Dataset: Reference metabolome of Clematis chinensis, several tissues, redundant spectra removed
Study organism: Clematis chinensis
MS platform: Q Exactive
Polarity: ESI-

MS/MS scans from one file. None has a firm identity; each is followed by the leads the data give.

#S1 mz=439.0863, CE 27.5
strong (>30%): 78.9591 [O3P-] 96.9697 [H2O4P-]
Assignment: Best ion formula, uncertain: C12H24O15P-.

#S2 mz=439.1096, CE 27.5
strong (>30%): 59.0138 [C2H3O2-] 71.0138 [C3H3O2-] 75.0088 [C2H3O3-] 113.0247 [C5H5O3-] 163.0253 [C5H7O6-] 275.0775 [C11H15O8-] 293.0881 [C11H17O9-]
medium (5-30%): 69.0346 [C4H5O-] 72.9931 [C2HO3-] 78.9592 85.0296 [C4H5O2-] 87.0089 [C3H3O3-] 89.0245 [C3H5O3-] 96.9602 96.9696 101.0245 [C4H5O3-] 103.0039 [C3H3O4-] 112.9882 [C4HO4-] 119.0352 [C4H7O4-] 119.0505 [C8H7O-] 125.0247 [C6H5O3-] 131.0353 [C5H7O4-] 145.0144 [C5H5O5-] 163.0400 [C9H7O3-] 226.9431 351.0936 [C13H19O11- (loss of C3H4O3)] 379.0353 439.1156
Assignment: Best ion formula, uncertain: C16H23O14-.

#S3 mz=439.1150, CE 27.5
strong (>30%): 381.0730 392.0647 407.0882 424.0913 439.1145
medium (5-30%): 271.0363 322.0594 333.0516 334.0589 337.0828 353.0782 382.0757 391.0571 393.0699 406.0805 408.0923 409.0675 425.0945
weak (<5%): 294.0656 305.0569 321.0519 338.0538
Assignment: Neutral losses: CH4O to 407.0882. Tentative formulas, best first: C22H19N2O8- (score 0.48, explains 87%).

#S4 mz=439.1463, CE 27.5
strong (>30%): 115.0403 [C5H7O3-]
medium (5-30%): 59.0139 [C2H3O2-] 71.0139 [C3H3O2-] 71.0503 [C4H7O-] 85.0296 [C4H5O2-] 87.0088 [C3H3O3-] 89.0246 [C3H5O3-] 97.0296 [C5H5O2-] 101.0245 [C4H5O3-] 113.0247 [C5H5O3-] 119.0353 [C4H7O4-] 179.0563 [C6H11O6-] 341.1093 [C12H21O11- (loss of C5H6O2)]
weak (<5%): 139.0403 [C7H7O3-] 161.0459 [C6H9O5-]
Assignment: C17H27O13-; most likely C17H28O13 as [M-H]-. No structure assigned.

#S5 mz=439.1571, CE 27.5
strong (>30%): 96.9696 145.0620 [C5H9N2O3-]
medium (5-30%): 59.0139 [C2H3O2-] 71.0138 [C3H3O2-] 78.9590 89.0244 [C3H5O3-] 109.0409 [C5H5N2O-] 127.0514 [C5H7N2O2-] 128.0354 [C5H6NO3-] 341.1095 [C12H21O11- (loss of C4H6N2O)]
weak (<5%): 84.0454 [C4H6NO-]
Assignment: Best ion formula, uncertain: C16H27N2O12-.

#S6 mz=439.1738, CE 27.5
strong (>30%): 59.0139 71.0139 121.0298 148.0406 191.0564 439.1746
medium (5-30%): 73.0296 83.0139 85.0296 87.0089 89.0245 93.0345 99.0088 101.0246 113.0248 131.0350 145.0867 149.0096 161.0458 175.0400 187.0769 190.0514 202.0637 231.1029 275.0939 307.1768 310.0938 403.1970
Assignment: Fragments with one fitting formula: 113.0248 C5H5O3-, 101.0246 C4H5O3-, 99.0088 C4H3O3-, 93.0345 C6H5O-, 89.0245 C3H5O3-, 87.0089 C3H3O3-, 85.0296 C4H5O2-, 83.0139 C4H3O2-, 73.0296 C3H5O2-, 71.0139 C3H3O2-, 59.0139 C2H3O2-. Tentative formulas, best first: C20H27N2O9- (score 0.11, explains 97%).

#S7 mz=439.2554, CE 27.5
strong (>30%): 59.0139 [C2H3O2-] 71.0139 [C3H3O2-] 135.0454 [C8H7O2-] 177.0195 [C9H5O4-] 179.0350 [C9H7O4-] 379.2341 [C18H35O8- (loss of C2H4O2)]
medium (5-30%): 61.9884 73.0296 [C3H5O2-] 85.0295 [C4H5O2-] 89.0244 [C3H5O3-] 101.0246 [C4H5O3-] 105.0193 [C3H5O4-] 113.0245 [C5H5O3-] 114.0561 127.0514 133.0298 [C8H5O2-] 145.0618 161.0458 [C6H9O5-] 195.0660 [C10H11O4-] 307.1666
weak (<5%): 83.0138 [C4H3O2-] 87.0088 [C3H3O3-] 129.1036 137.0246 [C7H5O3-] 150.0323 165.0554 [C9H9O3-] 380.2381
Assignment: Best ion formula, uncertain: C20H39O10-.

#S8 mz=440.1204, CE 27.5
strong (>30%): 121.0297 [C7H5O2-] 148.0406 [C8H6NO2-] 310.0935 [C14H16NO7-]
medium (5-30%): 61.9884 87.0088 [C3H3O3-] 440.1194 [C19H22NO11- precursor]
weak (<5%): 119.0505 [C8H7O-]
Assignment: Best ion formula, uncertain: C19H22NO11-.
